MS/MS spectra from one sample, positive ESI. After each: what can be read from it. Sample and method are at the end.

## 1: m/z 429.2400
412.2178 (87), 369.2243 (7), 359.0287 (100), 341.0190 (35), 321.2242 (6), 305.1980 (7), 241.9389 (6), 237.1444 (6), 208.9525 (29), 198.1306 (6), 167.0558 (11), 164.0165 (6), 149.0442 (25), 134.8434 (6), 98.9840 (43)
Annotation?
Reads as siloxane background ion. Observed at 9.9 min.

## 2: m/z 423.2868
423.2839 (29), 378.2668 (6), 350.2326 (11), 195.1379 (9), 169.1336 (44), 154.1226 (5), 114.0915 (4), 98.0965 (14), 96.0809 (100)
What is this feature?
Fragments with one fitting formula: 98.0965 C6H12N+, 96.0809 C6H10N+. Ranked ion formulas (unconfirmed): C23H39N2O5+ (91% of fragment height). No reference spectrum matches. Observed at 9.9 min.

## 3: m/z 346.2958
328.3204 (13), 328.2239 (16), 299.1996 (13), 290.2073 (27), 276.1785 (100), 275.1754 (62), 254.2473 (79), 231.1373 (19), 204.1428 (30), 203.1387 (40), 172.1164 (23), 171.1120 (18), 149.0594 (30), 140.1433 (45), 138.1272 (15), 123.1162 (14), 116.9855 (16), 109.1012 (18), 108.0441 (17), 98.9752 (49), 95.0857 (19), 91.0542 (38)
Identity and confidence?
Fragments with one fitting formula: 140.1433 C9H18N+, 138.1272 C9H16N+, 123.1162 C9H15+, 109.1012 C8H13+, 95.0857 C7H11+, 91.0542 C7H7+. Possible markers: 91.0542 (benzyl or tropylium). Formula: undetermined. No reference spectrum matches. Observed at 9.9 min.

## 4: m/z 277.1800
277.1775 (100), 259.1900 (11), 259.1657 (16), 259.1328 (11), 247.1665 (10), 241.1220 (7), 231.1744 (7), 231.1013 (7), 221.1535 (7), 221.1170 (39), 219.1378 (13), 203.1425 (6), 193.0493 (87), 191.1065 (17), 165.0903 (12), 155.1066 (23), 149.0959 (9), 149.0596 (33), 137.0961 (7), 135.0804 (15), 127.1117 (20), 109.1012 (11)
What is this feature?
Losses from the precursor: C4H8 to 221.1170. Fragments with one fitting formula: 109.1012 C8H13+. Formula: undetermined. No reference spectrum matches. Observed at 9.8 min.

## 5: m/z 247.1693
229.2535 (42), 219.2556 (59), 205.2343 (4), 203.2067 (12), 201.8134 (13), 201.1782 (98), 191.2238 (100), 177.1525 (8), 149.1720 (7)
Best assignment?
Composition C16H23O2+; not identified further. This scan alone may not settle the call. Some main peaks are unassigned, so the spectrum may be mixed. Observed at 9.2 min.

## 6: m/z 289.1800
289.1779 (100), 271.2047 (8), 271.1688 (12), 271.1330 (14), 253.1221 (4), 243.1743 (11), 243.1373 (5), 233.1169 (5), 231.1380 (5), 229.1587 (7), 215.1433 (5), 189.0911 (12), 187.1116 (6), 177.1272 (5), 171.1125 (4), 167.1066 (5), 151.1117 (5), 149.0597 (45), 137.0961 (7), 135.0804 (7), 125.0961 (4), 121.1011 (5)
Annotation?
Losses from the precursor: H2O to 271.1688, CH2O2 to 243.1743, C4H8 to 233.1169, C2H4O2 to 229.1587. Fragments with one fitting formula: 121.1011 C9H13+. Formula: undetermined. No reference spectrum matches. Observed at 9.4 min.

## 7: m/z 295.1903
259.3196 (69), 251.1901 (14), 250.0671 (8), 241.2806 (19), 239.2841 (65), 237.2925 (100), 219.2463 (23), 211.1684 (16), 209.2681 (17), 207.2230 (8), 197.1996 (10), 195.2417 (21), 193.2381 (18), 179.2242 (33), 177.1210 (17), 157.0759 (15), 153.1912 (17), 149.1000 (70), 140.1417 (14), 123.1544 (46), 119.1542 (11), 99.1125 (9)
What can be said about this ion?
Best ion formula, uncertain: C17H27O4+. This scan alone may not settle the call. Some main peaks are unassigned, so the spectrum may be mixed. Observed at 9.6 min.

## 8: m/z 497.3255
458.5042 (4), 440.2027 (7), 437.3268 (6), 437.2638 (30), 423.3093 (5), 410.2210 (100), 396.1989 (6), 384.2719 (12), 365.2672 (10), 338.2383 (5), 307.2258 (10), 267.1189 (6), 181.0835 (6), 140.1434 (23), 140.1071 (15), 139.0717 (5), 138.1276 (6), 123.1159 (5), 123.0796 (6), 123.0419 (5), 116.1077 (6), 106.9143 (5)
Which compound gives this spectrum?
Fragments with one fitting formula: 140.1434 C9H18N+, 138.1276 C9H16N+, 116.1077 C6H14NO+. Formula: undetermined. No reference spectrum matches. Observed at 9.8 min.

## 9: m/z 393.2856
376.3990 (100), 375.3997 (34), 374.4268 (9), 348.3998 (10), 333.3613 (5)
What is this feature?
Best ion formula, uncertain: C21H37N4O3+. This scan alone may not settle the call. Some main peaks are unassigned, so the spectrum may be mixed. Observed at 9.8 min.

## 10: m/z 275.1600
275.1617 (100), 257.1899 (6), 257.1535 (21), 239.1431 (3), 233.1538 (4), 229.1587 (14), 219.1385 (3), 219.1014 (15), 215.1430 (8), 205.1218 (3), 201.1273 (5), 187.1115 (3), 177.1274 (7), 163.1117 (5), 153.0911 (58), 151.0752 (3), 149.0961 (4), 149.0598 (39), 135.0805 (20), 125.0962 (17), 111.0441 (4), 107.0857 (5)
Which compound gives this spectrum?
Fragments with one fitting formula: 107.0857 C8H11+. Formula: undetermined. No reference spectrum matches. Observed at 9.7 min.

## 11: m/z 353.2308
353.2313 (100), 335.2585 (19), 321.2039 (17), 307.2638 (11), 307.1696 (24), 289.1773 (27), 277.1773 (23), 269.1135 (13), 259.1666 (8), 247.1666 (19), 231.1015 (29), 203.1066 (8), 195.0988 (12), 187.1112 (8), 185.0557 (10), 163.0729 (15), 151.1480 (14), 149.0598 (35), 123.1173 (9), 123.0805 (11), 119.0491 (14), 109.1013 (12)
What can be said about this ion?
Losses from the precursor: CH4O to 321.2039. Fragments with one fitting formula: 151.1480 C11H19+, 123.1173 C9H15+, 109.1013 C8H13+. Formula: undetermined. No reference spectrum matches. Observed at 10.0 min.

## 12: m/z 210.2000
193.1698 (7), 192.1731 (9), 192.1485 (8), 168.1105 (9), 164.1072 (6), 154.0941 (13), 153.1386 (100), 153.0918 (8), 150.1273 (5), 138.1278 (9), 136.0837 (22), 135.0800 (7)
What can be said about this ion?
Formula: undetermined. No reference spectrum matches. Observed at 9.2 min.

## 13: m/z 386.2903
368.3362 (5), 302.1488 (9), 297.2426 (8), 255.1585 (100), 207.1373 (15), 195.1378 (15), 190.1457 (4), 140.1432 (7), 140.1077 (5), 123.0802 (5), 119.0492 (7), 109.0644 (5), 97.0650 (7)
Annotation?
Ranked ion formulas (unconfirmed): C21H40NO5+ (70% of fragment height). Under C21H40NO5+: fragments: 297.2426 C18H33O3+, 255.1585 C14H23O4+, 207.1373 C13H19O2+, 195.1378 C12H19O2+, 140.1432 C9H18N+, 140.1077 C8H14NO+, 123.0802 C8H11O+, 119.0492 C8H7O+, 109.0644 C7H9O+, 97.0650 C6H9O+. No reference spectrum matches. Observed at 9.5 min.

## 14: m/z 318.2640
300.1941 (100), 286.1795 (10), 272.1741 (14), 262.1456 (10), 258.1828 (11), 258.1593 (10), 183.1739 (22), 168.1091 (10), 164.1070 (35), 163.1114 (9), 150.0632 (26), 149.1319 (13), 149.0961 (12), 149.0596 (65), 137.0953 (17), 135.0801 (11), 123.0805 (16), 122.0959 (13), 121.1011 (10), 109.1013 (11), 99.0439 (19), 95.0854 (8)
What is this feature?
Fragments with one fitting formula: 109.1013 C8H13+, 95.0854 C7H11+. Formula: undetermined. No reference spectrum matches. Observed at 9.9 min.

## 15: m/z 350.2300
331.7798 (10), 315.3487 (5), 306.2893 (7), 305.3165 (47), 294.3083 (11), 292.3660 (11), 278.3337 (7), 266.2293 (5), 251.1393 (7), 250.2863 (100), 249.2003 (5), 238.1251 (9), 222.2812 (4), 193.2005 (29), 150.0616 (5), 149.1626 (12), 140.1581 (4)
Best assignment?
Best ion formula, uncertain: C20H32NO4+. This scan alone may not settle the call. Observed at 10.0 min.

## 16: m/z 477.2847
477.2885 (27) C28H37N4O3+ (precursor), 440.3198 (5), 439.3168 (15), 390.2729 (8), 376.2609 (4), 364.2816 (13), 348.2876 (4), 225.1451 (4), 140.1435 (13) C9H18N+, 102.1279 (100) C6H16N+, 100.0758 (6) C5H10NO+
What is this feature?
Best ion formula, uncertain: C28H37N4O3+. Observed at 9.3 min.

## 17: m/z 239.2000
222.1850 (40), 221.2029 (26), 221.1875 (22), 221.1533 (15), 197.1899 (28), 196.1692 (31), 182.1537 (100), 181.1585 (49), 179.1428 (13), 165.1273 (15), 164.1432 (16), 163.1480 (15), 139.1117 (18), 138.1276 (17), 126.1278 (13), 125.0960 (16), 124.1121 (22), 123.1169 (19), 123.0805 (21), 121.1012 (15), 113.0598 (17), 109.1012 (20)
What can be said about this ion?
C15H27O2+; most likely C15H26O2 as [M+H]+. No structure assigned. Observed at 9.5 min.

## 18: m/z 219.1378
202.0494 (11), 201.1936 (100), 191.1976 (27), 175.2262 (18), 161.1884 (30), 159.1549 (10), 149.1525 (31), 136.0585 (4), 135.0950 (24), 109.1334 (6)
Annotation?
Composition C14H19O2+; not identified further. This scan alone may not settle the call. Some main peaks are unassigned, so the spectrum may be mixed. Observed at 9.4 min.

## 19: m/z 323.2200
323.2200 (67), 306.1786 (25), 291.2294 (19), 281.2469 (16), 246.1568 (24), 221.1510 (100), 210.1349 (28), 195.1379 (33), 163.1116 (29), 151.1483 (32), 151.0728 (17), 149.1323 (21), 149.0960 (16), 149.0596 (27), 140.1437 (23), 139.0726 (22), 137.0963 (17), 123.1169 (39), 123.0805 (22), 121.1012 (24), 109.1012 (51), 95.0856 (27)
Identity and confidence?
Fragments with one fitting formula: 151.1483 C11H19+, 149.1323 C11H17+, 140.1437 C9H18N+, 137.0963 C9H13O+, 123.1169 C9H15+, 121.1012 C9H13+, 109.1012 C8H13+, 95.0856 C7H11+. Formula: undetermined. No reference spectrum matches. Observed at 9.5 min.

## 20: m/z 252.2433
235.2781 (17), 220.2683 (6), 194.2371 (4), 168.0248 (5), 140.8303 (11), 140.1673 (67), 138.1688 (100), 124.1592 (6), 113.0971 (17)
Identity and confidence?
Composition C15H30N3+; not identified further. This scan alone may not settle the call. Some main peaks are unassigned, so the spectrum may be mixed. Observed at 9.8 min.

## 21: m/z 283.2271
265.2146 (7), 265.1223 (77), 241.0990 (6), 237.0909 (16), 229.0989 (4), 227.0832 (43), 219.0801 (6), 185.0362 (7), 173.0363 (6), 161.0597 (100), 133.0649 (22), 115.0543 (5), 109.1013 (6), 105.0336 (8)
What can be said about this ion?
Fragments with one fitting formula: 109.1013 C8H13+. Formula: undetermined. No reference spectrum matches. Observed at 9.8 min.

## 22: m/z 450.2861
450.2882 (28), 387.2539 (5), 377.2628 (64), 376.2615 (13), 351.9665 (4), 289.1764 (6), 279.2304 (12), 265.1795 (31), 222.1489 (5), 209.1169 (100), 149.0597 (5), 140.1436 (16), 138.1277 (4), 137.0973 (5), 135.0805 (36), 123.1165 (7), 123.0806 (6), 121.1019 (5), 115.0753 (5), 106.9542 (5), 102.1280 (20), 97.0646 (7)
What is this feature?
Fragments with one fitting formula: 140.1436 C9H18N+, 123.1165 C9H15+, 102.1280 C6H16N+. Formula: undetermined. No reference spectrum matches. Observed at 9.9 min.

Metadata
Source: Homo sapiens
Acquired on: LTQ Orbitrap Velos
Preparation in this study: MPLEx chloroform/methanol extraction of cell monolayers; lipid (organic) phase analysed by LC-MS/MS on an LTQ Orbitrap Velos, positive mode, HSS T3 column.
Treatment: icMERS-CoV infection
Material: primary human airway epithelial cells
Method: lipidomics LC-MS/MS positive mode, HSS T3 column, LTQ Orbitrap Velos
Time: 24 h
Project: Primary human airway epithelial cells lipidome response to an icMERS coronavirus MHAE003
